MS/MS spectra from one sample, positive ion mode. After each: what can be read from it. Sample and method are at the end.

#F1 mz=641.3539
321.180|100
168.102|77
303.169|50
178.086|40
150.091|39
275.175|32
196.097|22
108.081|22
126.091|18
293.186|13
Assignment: The ion at 321.180 would be the monomer if this is a proton-bound dimer. By mass alone: 150.091 C9H12NO+, 126.091 C7H12NO+, 108.081 C7H10N+. Formula candidates: C34H49N4O8+ (score 0.09, explains 93%). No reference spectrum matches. Elutes at 3.7 min.

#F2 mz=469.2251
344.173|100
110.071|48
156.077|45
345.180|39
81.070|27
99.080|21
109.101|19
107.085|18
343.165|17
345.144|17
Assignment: By mass alone: 156.077 C6H10N3O2+, 110.071 C5H8N3+, 109.101 C8H13+, 107.085 C8H11+, 99.080 C6H11O+, 81.070 C6H9+. No formula scored well. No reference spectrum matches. Elutes at 3.6 min.

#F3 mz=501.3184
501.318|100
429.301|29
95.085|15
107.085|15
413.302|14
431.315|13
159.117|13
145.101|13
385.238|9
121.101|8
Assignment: Best ion formula, uncertain: C28H46NaO6+. This ion alone may not settle the call. (p = 0.61). Elutes at 3.7 min.
Assigned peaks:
  95.085: C7H11+
  107.085: C8H11+
  121.101: C9H13+
  145.101: C11H13+
  159.117: C12H15+
  413.302: C25H42NaO3+ (loss of C3H4O3)
  429.301: C27H41O4+ (loss of CH5NaO2)
  431.315: C27H43O4+ (loss of CH3NaO2)
  501.318: C28H46NaO6+ (precursor)

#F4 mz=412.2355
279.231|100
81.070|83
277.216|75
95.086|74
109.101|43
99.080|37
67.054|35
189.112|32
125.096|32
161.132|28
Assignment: Likely formula C18H34O7S ([M+NH4]+, ion C18H38NO7S+). (p = 0.85). Elutes at 3.8 min.
Assigned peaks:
  67.054: C5H7+
  81.070: C6H9+
  95.086: C7H11+
  99.080: C6H11O+
  109.101: C8H13+
  125.096: C8H13O+
  161.132: C12H17+
  189.112: C9H17O4+

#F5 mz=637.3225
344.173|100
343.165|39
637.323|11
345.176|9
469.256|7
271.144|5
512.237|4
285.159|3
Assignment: Best ion formula, uncertain: C34H45N4O8+. This ion alone may not settle the call. (p = 0.59). Elutes at 3.6 min.
Assigned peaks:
  271.144: C16H19N2O2+
  343.165: C19H23N2O4+
  344.173: C19H24N2O4+•
  637.323: C34H45N4O8+ (precursor)

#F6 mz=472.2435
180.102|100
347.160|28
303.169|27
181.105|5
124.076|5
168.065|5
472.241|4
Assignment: Best ion formula, uncertain: C25H34N3O6+. This ion alone may not settle the call. (p = 0.63). Elutes at 3.8 min.
Assigned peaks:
  124.076: C7H10NO+
  168.065: C8H10NO3+
  180.102: C10H14NO2+
  303.169: C17H23N2O3+
  347.160: C18H23N2O5+
  472.241: C25H34N3O6+ (precursor)

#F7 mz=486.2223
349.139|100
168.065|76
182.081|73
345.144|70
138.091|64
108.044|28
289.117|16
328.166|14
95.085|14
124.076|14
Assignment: By mass alone: 168.065 C8H10NO3+, 138.091 C8H12NO+, 124.076 C7H10NO+, 108.044 C6H6NO+, 95.085 C7H11+. Formula candidates: C25H32N3O7+ (score 0.27, explains 97%). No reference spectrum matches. Elutes at 3.6 min.

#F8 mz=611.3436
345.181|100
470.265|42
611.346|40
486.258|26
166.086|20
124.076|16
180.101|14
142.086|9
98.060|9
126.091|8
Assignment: Likely formula C33H46N4O7 ([M+H]+, ion C33H47N4O7+). (p = 0.87). Elutes at 3.5 min.
Possible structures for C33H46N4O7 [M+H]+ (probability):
  CCC1C(C=C2NC(Cc3[nH]c(CC4NC(=O)C(C(C)O)=C4C)c(C)c3CCC(=O)O)=C(CCC(=O)O)C2C)NC(=O)C1C: 0.09
  CCC1C(CC2=NC(Cc3[nH]c(CC4NC(=O)C(CCO)=C4C)c(C)c3CCC(=O)O)C(CCC(=O)O)=C2C)NC(=O)C1C (in silico): 0.07
  CCC1=C(C)C(Cc2[nH]c(Cc3[nH]c(CC4NC(=O)C(C)C4CCO)c(C)c3CCC(=O)O)c(CCC(=O)O)c2C)NC1=O (in silico): 0.04
  not listed: 0.80
Assigned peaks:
  98.060: C5H8NO+
  124.076: C7H10NO+
  126.091: C7H12NO+
  142.086: C7H12NO2+
  166.086: C9H12NO2+
  180.101: C10H14NO2+
  345.181: C19H25N2O4+
  470.265: C26H36N3O5+
  486.258: C26H36N3O6+
  611.346: C33H47N4O7+ (precursor)

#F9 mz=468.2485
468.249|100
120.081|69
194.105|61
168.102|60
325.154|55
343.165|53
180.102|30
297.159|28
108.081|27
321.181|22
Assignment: Best ion formula, uncertain: C26H34N3O5+. (p = 0.77). Elutes at 3.8 min.
Assigned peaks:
  108.081: C7H10N+
  120.081: C8H10N+
  168.102: C9H14NO2+
  180.102: C10H14NO2+
  194.105: C10H14N2O2+•
  297.159: C18H21N2O2+
  321.181: C17H25N2O4+
  325.154: C19H21N2O3+
  343.165: C19H23N2O4+
  468.249: C26H34N3O5+ (precursor)

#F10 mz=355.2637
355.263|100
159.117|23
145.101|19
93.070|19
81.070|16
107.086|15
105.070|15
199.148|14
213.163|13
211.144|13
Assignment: By mass alone: 159.117 C12H15+, 145.101 C11H13+, 107.086 C8H11+, 105.070 C8H9+, 93.070 C7H9+, 81.070 C6H9+. No formula scored well. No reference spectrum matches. Elutes at 3.8 min.

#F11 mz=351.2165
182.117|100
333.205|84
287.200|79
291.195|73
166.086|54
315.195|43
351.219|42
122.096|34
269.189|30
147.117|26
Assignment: Likely formula C20H30O5 ([M+H]+, ion C20H31O5+). (p = 0.75). Elutes at 3.7 min.
Assigned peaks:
  147.117: C11H15+
  269.189: C19H25O+ (loss of CH6O4)
  287.200: C19H27O2+ (loss of CH2O2 + H2O)
  291.195: C18H27O3+ (loss of C2H4O2)
  315.195: C20H27O3+ (loss of 2 H2O)
  333.205: C20H29O4+ (loss of H2O)
  351.219: C20H31O5+ (precursor)

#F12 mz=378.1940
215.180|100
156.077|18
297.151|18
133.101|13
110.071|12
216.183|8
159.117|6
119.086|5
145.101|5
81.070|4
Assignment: By mass alone: 159.117 C12H15+, 156.077 C6H10N3O2+, 133.101 C10H13+, 110.071 C5H8N3+. Formula candidates: C20H29ClN3O2+ (score 0.14, explains 86%). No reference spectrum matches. Elutes at 3.7 min.

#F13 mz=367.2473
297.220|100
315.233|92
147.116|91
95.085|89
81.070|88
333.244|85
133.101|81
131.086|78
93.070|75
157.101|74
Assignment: Likely formula C21H34O5 ([M+H]+, ion C21H35O5+). (p = 0.76). Elutes at 3.6 min.
Assigned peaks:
  81.070: C6H9+
  93.070: C7H9+
  95.085: C7H11+
  131.086: C10H11+
  133.101: C10H13+
  147.116: C11H15+
  157.101: C12H13+

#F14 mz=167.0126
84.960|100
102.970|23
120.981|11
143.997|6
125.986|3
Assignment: Reads as inorganic or metal-containing ion. (p = 0.80). Elutes at 3.7 min.

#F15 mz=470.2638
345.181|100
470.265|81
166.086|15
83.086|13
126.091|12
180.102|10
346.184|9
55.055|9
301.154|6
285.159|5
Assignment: Best ion formula, uncertain: C26H36N3O5+. May be an in-source fragment. (p = 0.81). Elutes at 3.7 min.
Assigned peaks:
  55.055: C4H7+
  83.086: C6H11+
  126.091: C7H12NO+
  166.086: C9H12NO2+
  180.102: C10H14NO2+
  285.159: C17H21N2O2+
  301.154: C17H21N2O3+
  345.181: C19H25N2O4+
  470.265: C26H36N3O5+ (precursor)

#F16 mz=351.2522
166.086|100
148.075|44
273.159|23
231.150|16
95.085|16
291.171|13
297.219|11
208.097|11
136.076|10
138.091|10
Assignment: Composition C21H35O4+; not identified further. This scan alone may not settle the call. Much of the strong signal is not assigned to this ion. Elutes at 3.7 min.

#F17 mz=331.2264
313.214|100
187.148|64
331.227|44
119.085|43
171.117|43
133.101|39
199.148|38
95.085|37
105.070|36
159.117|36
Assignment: Composition C21H31O3+; not identified further. (p = 1.00). Elutes at 3.5 min.
Assigned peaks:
  95.085: C7H11+
  105.070: C8H9+
  119.085: C9H11+
  133.101: C10H13+
  159.117: C12H15+
  171.117: C13H15+
  187.148: C14H19+
  199.148: C15H19+
  331.227: C21H31O3+ (precursor)

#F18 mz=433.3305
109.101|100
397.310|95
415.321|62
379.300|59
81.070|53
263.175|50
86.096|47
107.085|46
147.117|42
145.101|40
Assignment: Neutral losses: H2O to 415.321, 2 H2O to 397.310, 3 H2O to 379.300. By mass alone: 147.117 C11H15+, 145.101 C11H13+, 109.101 C8H13+, 107.085 C8H11+, 86.096 C5H12N+, 81.070 C6H9+. No formula scored well. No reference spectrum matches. Elutes at 3.6 min.

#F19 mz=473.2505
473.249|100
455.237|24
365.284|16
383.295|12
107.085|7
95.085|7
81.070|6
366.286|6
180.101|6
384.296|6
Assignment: Likely formula C25H38O7 ([M+Na]+, ion C25H38NaO7+). Elutes at 3.7 min.

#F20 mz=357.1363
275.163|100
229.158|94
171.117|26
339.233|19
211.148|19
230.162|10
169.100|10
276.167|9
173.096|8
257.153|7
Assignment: Best ion formula, uncertain: C17H25O6S+. This scan alone may not settle the call. (p = 0.70). Elutes at 3.6 min.
Assigned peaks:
  169.100: C13H13+
  171.117: C13H15+
  173.096: C12H13O+
  211.148: C16H19+
  229.158: C16H21O+
  257.153: C17H21O2+ (loss of H4O4S)
  275.163: C17H23O3+ (loss of H2O3S)

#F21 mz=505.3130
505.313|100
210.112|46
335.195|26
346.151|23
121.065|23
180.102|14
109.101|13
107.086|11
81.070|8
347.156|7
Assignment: Best ion formula, uncertain: C27H46NaO7+. This ion alone may not settle the call. Elutes at 3.8 min.

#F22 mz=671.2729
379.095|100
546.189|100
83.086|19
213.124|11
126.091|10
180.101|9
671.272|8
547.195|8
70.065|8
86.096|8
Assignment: By mass alone: 126.091 C7H12NO+, 86.096 C5H12N+, 83.086 C6H11+, 70.065 C4H8N+. No formula scored well. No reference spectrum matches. Elutes at 3.6 min.

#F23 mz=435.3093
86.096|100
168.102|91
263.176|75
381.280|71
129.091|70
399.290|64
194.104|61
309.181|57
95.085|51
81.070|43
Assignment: Neutral losses: 2 H2O to 399.290. By mass alone: 129.091 C7H13O2+, 95.085 C7H11+, 86.096 C5H12N+, 81.070 C6H9+. No formula scored well. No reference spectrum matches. Elutes at 3.6 min.

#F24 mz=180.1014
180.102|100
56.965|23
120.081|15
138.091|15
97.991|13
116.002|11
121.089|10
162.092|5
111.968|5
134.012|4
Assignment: Composition C10H14NO2+; not identified further. Elutes at 3.6 min.

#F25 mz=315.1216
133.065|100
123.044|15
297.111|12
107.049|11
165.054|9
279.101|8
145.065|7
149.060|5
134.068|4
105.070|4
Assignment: [M+H]+ of C18H18O5; a weak lead is 6-Hydroxyenterolactone, O=C1OCC(Cc2cccc(O)c2)C1Cc1cc(O)ccc1O or something close to it. (p = 0.52). Elutes at 3.6 min.
Possible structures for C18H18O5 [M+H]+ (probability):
  5-Hydroxyenterolactone, O=C1OCC(Cc2cccc(O)c2)C1Cc1cc(O)cc(O)c1: 0.26
  4'-Hydroxyenterolactone, O=C1OCC(Cc2ccc(O)c(O)c2)C1Cc1cccc(O)c1: 0.10
  4-Hydroxyenterolactone, O=C1OCC(Cc2cccc(O)c2)C1Cc1ccc(O)c(O)c1: 0.08
  6'-Hydroxyenterolactone, O=C1OCC(Cc2cc(O)ccc2O)C1Cc1cccc(O)c1: 0.04
  6-Hydroxyenterolactone, O=C1OCC(Cc2cccc(O)c2)C1Cc1cc(O)ccc1O: 0.04
  not listed: 0.48
Assigned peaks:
  105.070: C8H9+
  107.049: C7H7O+
  123.044: C7H7O2+
  133.065: C9H9O+
  145.065: C10H9O+
  149.060: C9H9O2+
  165.054: C9H9O3+
  279.101: C18H15O3+ (loss of 2 H2O)
  297.111: C18H17O4+ (loss of H2O)

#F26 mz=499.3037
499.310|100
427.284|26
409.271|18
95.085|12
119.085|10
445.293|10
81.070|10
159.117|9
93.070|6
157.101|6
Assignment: By mass alone: 159.117 C12H15+, 157.101 C12H13+, 119.085 C9H11+, 95.085 C7H11+, 93.070 C7H9+, 81.070 C6H9+. No formula scored well. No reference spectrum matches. Elutes at 3.8 min.

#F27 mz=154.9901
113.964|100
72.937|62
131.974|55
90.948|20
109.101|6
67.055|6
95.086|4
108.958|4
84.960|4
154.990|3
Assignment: Reads as inorganic or metal-containing ion. (p = 0.80). Elutes at 3.5 min.

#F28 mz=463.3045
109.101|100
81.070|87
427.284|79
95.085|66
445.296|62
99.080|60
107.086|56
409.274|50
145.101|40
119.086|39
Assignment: Composition C27H43O6+; not identified further. This scan alone may not settle the call. (p = 0.98). Elutes at 3.7 min.
Assigned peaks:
  81.070: C6H9+
  95.085: C7H11+
  99.080: C6H11O+
  107.086: C8H11+
  109.101: C8H13+
  119.086: C9H11+
  145.101: C11H13+
  409.274: C27H37O3+ (loss of 3 H2O)
  427.284: C27H39O4+ (loss of 2 H2O)
  445.296: C27H41O5+ (loss of H2O)

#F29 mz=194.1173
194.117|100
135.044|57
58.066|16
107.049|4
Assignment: [M]+ of C11H16NO2; best candidate, uncertain: (4-carboxyphenyl)methyl-trimethylazanium, C[N+](C)(C)Cc1ccc(C(=O)O)cc1. (p = 0.58). Elutes at 3.7 min.
Possible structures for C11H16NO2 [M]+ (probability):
  (4-carboxyphenyl)methyl-trimethylazanium, C[N+](C)(C)Cc1ccc(C(=O)O)cc1: 0.58
  (3-carboxyphenyl)methyl-trimethylazanium, C[N+](C)(C)Cc1cccc(C(=O)O)c1: 0.06
  not listed: 0.36
Assigned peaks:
  58.066: C3H8N+
  107.049: C7H7O+ (loss of C4H9NO)
  135.044: C8H7O2+ (loss of C3H9N)
  194.117: C11H16NO2+ (precursor)

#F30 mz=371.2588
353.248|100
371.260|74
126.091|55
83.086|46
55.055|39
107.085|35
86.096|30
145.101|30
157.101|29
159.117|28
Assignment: Neutral losses: H2O to 353.248. By mass alone: 159.117 C12H15+, 157.101 C12H13+, 145.101 C11H13+, 126.091 C7H12NO+, 107.085 C8H11+, 86.096 C5H12N+, 83.086 C6H11+, 55.055 C4H7+. No formula scored well. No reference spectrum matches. Elutes at 3.7 min.

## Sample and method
Organism or sample type: Rattus norvegicus
Mass spectrometer: maXis
Preparation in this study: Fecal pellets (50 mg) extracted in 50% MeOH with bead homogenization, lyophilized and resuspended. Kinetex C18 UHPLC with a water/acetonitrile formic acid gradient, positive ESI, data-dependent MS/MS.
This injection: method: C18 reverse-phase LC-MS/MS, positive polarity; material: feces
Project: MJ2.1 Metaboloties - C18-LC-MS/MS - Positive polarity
